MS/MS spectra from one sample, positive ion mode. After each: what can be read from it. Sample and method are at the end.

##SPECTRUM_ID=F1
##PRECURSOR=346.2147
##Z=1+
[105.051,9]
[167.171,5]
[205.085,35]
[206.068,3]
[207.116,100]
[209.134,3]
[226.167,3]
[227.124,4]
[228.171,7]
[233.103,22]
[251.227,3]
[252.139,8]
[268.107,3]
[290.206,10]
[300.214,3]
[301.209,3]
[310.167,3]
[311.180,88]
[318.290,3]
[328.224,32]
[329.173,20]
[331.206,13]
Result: Tentative composition C24H28NO+. A better scan would help confirm this. Retention 1085 s.

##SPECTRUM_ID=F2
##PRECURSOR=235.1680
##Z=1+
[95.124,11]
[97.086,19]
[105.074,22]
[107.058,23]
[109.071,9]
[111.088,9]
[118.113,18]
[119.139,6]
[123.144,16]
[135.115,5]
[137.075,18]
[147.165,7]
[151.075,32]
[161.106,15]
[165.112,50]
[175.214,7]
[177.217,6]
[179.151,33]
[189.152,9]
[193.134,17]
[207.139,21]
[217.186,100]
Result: The ion is C15H23O2+. A better scan would help confirm this. Some main peaks are unassigned, so the spectrum may be mixed. Retention 1091 s.

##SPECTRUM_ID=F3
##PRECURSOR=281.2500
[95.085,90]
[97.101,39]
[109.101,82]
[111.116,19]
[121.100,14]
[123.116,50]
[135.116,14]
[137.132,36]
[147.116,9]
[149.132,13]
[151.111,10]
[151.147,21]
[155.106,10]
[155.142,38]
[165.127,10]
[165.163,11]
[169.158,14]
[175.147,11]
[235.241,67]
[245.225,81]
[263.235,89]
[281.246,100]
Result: Unknown. Retention 1092 s.

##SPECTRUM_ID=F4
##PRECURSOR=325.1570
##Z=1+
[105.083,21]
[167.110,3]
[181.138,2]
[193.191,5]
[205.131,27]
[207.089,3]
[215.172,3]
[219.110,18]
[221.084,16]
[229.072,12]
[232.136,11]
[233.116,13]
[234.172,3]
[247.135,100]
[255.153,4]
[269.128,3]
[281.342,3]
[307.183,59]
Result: Tentative composition C24H21O+. A better scan would help confirm this. Some main peaks are unassigned, so the spectrum may be mixed. Retention 1098 s.

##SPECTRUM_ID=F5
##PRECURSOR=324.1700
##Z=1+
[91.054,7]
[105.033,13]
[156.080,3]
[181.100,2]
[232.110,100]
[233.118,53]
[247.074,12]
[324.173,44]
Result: Fragments with one fitting formula: 91.054 C7H7+. Formula candidates: C19H22N3O2+, score 0.27. Retention 1105 s.

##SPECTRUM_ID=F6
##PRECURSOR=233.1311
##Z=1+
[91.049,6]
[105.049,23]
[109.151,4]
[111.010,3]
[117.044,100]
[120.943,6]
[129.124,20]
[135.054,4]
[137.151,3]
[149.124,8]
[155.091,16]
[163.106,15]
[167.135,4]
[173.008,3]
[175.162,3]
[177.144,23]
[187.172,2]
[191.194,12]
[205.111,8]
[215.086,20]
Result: The ion is C18H17+. A better scan would help confirm this. Some main peaks are unassigned, so the spectrum may be mixed. Retention 1108 s.

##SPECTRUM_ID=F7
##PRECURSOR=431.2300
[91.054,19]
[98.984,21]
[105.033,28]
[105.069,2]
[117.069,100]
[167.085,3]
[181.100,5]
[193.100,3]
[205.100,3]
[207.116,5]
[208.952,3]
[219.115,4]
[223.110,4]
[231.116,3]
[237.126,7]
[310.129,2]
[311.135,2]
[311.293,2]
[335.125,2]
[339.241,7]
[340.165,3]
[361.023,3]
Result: Fragments with one fitting formula: 117.069 C9H9+, 91.054 C7H7+. Retention 1112 s.

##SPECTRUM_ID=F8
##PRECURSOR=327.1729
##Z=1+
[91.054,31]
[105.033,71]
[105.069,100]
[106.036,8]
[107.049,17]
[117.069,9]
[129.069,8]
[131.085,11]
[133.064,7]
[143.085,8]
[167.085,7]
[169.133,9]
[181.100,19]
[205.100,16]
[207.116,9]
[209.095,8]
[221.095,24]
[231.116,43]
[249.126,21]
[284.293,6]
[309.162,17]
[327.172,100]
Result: C24H23O+; most likely C24H22O as [M+H]+. No structure assigned. Retention 1115 s.
Annotated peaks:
  91.054 C7H7+
  105.033 C7H5O+
  105.069 C8H9+
  107.049 C7H7O+
  117.069 C9H9+
  129.069 C10H9+
  131.085 C10H11+
  133.064 C9H9O+
  143.085 C11H11+
  167.085 C13H11+
  181.100 C14H13+
  205.100 C16H13+
  207.116 C16H15+
  209.095 C15H13O+
  221.095 C16H13O+
  231.116 C18H15+ loss of C6H8O
  249.126 C18H17O+ loss of C6H6
  309.162 C24H21+ loss of H2O
  327.172 C24H23O+ precursor

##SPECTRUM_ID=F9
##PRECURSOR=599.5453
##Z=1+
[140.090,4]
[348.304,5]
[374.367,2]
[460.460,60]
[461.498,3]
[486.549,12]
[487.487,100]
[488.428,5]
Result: Tentative composition C35H67N8+. A better scan would help confirm this. Retention 1119 s.

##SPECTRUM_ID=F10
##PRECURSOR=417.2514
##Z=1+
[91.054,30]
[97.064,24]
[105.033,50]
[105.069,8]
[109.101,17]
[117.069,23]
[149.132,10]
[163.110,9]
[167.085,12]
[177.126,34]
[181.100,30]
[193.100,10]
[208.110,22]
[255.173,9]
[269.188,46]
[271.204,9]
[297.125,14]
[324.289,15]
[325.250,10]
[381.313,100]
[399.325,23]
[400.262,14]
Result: Fragments with one fitting formula: 149.132 C11H17+, 117.069 C9H9+, 109.101 C8H13+, 105.069 C8H9+, 97.064 C6H9O+, 91.054 C7H7+. Retention 1124 s.

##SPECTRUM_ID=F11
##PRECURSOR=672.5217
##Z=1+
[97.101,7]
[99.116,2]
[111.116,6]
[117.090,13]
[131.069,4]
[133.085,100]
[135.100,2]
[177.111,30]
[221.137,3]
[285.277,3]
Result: Tentatively CCCCCCCCCCCCCCOCCOCCOCCOCCOCCOCCOCCOCCOCCOCCO or a related isomer (C34H70O11, [M+NH4]+). Class: Organooxygen compounds. Retention 1130 s.
Ranked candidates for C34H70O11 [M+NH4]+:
  0.30 CCCCCCCCCCCCCCOCCOCCOCCOCCOCCOCCOCCOCCOCCOCCO
  0.70 not listed
Annotated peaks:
  97.101 C7H13+
  111.116 C8H15+
  117.090 C6H13O2+
  133.085 C6H13O3+
  177.111 C8H17O4+

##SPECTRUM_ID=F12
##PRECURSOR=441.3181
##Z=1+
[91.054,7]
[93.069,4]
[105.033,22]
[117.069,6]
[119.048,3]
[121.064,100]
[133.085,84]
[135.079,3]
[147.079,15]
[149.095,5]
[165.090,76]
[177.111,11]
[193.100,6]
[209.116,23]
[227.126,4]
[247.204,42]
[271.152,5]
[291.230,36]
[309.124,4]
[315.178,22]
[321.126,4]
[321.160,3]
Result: Tentatively CCCCCCCCCc1ccc(OCCOCCOCCOCCOCCO)cc1 or a related isomer (C25H44O6, [M+H]+). Class: Phenol ethers. Retention 1136 s.
Ranked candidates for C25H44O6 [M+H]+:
  0.21 CCCCCCCCCc1ccc(OCCOCCOCCOCCOCCO)cc1
  0.09 CCCCCCC(C)(C)c1ccc(OCCOCCOCCOCCOCCO)cc1
  0.04 CCC(C)CCC(CC)c1ccc(OCCOCCOCCOCCOCCO)cc1
  0.66 not listed
Annotated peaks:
  91.054 C7H7+
  93.069 C7H9+
  105.033 C7H5O+
  117.069 C9H9+
  121.064 C8H9O+
  147.079 C10H11O+
  149.095 C10H13O+
  165.090 C10H13O2+
  193.100 C15H13+
  209.116 C12H17O3+
  247.204 C17H27O+
  271.152 C14H23O5+
  291.230 C19H31O2+
  315.178 C16H27O6+

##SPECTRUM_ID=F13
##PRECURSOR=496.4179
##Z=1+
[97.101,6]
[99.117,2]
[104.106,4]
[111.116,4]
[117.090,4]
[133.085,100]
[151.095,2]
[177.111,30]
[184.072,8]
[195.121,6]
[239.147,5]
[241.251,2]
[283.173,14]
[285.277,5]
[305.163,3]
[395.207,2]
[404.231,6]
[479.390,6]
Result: Tentatively 3,6,9,12,15,18-Hexaoxadotriacontan-1-ol, CCCCCCCCCCCCCCOCCOCCOCCOCCOCCOCCO or a related isomer (C26H54O7, [M+NH4]+). Class: Organooxygen compounds. Retention 1139 s.
Ranked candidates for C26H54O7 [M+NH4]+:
  0.25 3,6,9,12,15,18-Hexaoxadotriacontan-1-ol, CCCCCCCCCCCCCCOCCOCCOCCOCCOCCOCCO
  0.07 CCCCCCCCCCCCC(C)OCCOCCOCCOCCOCCOCCO (in silico)
  0.68 not listed
Annotated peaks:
  97.101 C7H13+
  117.090 C6H13O2+
  195.121 C8H19O5+
  239.147 C10H23O6+
  283.173 C12H27O7+
  479.390 C26H55O7+ loss of NH3

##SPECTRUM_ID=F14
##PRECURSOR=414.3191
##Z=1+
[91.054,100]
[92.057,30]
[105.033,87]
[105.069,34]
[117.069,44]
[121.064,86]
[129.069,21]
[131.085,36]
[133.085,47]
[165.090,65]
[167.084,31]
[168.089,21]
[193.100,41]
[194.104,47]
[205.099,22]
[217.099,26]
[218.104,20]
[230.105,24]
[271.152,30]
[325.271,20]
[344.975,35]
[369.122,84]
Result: C23H44NO5+; most likely C23H40O5 as [M+NH4]+. No structure assigned. A better scan would help confirm this. Retention 1142 s.
Ranked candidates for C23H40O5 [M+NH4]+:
  0.17 CCCCCCC(C)(C)c1ccc(OCCOCCOCCOCCO)cc1
  0.83 not listed
Annotated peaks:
  91.054 C7H7+
  105.033 C7H5O+
  105.069 C8H9+
  117.069 C9H9+
  121.064 C8H9O+
  129.069 C10H9+
  131.085 C10H11+
  165.090 C10H13O2+
  167.084 C13H11+
  193.100 C15H13+
  271.152 C14H23O5+
  325.271 C20H37O3+ loss of C3H7NO2

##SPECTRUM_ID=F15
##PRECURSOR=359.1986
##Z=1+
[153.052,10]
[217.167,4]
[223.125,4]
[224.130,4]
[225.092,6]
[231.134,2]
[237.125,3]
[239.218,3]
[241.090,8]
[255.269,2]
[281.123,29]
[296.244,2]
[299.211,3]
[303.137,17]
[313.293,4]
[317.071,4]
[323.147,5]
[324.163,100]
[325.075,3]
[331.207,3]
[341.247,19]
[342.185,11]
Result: Losses from the precursor: H2O + NH3 to 324.163, C4H8 to 303.137. Retention 1146 s.

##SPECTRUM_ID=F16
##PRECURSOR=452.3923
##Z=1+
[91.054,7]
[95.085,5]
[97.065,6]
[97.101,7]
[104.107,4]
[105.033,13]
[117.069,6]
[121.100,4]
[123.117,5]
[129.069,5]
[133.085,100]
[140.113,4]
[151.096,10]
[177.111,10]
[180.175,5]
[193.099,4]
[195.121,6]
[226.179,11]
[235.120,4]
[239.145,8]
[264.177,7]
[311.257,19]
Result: C24H54NO6+; most likely C24H50O6 as [M+NH4]+. No structure assigned. Retention 1146 s.
Ranked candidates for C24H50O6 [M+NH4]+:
  0.43 CCCCCCCCCCCCCCOCCOCCOCCOCCOCCO
  0.08 CCCCCCCCOCCOCCOCCOCCOCCOCCCCCC
  0.49 not listed
Annotated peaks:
  91.054 C7H7+
  95.085 C7H11+
  97.065 C6H9O+
  97.101 C7H13+
  105.033 C7H5O+
  117.069 C9H9+
  121.100 C9H13+
  123.117 C9H15+
  129.069 C10H9+
  151.096 C6H15O4+
  195.121 C8H19O5+
  226.179 C13H24NO2+

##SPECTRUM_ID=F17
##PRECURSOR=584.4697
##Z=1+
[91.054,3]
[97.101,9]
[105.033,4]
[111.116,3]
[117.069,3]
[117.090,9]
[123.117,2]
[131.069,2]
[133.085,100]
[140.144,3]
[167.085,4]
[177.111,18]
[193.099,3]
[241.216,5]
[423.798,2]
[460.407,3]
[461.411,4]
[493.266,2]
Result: Tentatively CCCCCCCCCCCCCCOCCOCCOCCOCCOCCOCCOCCOCCO or a related isomer (C30H62O9, [M+NH4]+). Class: Organooxygen compounds. Retention 1152 s.
Ranked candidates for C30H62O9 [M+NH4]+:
  0.34 CCCCCCCCCCCCCCOCCOCCOCCOCCOCCOCCOCCOCCO
  0.66 not listed
Annotated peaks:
  97.101 C7H13+
  105.033 C7H5O+
  117.090 C6H13O2+
  133.085 C6H13O3+
  167.085 C13H11+
  177.111 C8H17O4+
  241.216 C15H29O2+

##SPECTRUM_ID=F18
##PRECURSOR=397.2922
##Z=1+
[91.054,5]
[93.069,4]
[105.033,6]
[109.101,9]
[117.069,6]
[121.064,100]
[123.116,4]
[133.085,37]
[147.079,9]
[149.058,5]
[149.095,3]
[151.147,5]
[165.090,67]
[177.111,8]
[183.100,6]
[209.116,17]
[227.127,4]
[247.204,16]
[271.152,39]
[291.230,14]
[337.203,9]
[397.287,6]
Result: Tentatively nonoxynol 4, CCCCCCCCCc1ccc(OCCOCCOCCOCCO)cc1 or a related isomer (C23H40O5, [M+H]+). Retention 1155 s.
Ranked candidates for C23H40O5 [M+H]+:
  0.08 nonoxynol 4, CCCCCCCCCc1ccc(OCCOCCOCCOCCO)cc1
  0.06 CCCCCCC(C)(C)c1ccc(OCCOCCOCCOCCO)cc1
  0.86 not listed
Annotated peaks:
  91.054 C7H7+
  93.069 C7H9+
  105.033 C7H5O+
  109.101 C8H13+
  117.069 C9H9+
  121.064 C8H9O+
  147.079 C10H11O+
  149.058 C9H9O2+
  151.147 C11H19+
  165.090 C10H13O2+
  183.100 C10H15O3+
  209.116 C12H17O3+
  227.127 C12H19O4+
  247.204 C17H27O+
  271.152 C14H23O5+
  291.230 C19H31O2+

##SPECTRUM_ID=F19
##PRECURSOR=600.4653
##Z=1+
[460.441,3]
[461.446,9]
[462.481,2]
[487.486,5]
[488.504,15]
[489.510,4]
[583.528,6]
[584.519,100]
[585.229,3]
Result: The ion is C30H66NO10+. A better scan would help confirm this. Some main peaks are unassigned, so the spectrum may be mixed. Retention 1173 s.

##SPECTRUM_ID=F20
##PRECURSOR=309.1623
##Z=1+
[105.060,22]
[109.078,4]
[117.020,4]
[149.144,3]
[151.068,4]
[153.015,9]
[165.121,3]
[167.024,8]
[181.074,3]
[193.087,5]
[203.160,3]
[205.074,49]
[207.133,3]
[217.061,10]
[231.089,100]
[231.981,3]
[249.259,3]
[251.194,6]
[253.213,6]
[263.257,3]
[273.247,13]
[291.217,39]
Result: The ion is C24H21+. A better scan would help confirm this. Some main peaks are unassigned, so the spectrum may be mixed. Retention 1176 s.

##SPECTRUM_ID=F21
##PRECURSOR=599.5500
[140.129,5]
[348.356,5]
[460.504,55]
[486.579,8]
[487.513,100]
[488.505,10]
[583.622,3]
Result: Reads as inorganic or metal-containing ion. Retention 1183 s.

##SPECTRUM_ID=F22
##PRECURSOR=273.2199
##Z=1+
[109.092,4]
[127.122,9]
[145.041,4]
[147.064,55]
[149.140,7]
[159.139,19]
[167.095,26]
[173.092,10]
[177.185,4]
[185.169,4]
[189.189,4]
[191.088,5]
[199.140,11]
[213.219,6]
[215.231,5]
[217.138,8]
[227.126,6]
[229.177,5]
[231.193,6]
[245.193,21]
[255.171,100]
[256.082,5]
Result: The ion is C19H29O+. A better scan would help confirm this. Some main peaks are unassigned, so the spectrum may be mixed. Retention 1191 s.

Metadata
Organism: Homo sapiens
Acquired on: LTQ Orbitrap Velos
Sample metadata: treatment: icMERS-CoV infection; method: lipidomics, positive mode, LC-MS/MS, LTQ Orbitrap Velos; material: primary human airway epithelial cells; extract: MPLEx chloroform/methanol, lipid phase; time: 48 h
Dataset: Primary human airway epithelial cells lipidome response to an icMERS coronavirus
Tags: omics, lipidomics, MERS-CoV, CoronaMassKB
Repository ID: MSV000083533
